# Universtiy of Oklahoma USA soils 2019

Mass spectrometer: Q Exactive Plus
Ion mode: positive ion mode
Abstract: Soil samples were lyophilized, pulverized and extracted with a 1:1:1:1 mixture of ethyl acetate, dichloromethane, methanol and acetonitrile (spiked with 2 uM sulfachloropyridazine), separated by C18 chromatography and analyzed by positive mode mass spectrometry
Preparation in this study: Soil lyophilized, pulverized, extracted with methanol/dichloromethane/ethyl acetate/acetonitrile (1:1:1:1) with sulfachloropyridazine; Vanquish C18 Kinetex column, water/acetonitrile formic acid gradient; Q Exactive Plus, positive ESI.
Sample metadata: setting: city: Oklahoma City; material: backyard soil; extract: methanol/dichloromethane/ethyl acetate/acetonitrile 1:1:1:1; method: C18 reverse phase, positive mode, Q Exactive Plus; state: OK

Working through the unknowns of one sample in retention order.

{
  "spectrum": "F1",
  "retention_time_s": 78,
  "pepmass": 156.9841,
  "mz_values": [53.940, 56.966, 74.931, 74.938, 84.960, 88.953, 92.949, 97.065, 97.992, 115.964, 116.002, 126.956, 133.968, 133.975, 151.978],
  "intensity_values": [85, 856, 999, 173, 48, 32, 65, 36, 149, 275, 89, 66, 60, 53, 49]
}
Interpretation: Likely inorganic or metal-containing ion.

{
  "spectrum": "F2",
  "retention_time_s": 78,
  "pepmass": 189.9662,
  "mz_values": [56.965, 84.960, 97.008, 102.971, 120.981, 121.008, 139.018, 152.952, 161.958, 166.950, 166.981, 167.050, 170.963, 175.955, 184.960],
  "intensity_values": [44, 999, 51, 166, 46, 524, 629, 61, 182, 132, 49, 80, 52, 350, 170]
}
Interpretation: Likely inorganic or metal-containing ion.

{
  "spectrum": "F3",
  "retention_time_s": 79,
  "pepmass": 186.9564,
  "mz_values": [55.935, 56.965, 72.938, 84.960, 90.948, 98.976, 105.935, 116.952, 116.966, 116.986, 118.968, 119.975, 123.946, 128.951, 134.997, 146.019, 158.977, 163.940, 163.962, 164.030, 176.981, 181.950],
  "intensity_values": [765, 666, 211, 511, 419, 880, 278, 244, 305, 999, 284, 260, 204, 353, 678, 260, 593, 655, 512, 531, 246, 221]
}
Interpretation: Likely inorganic or metal-containing ion.
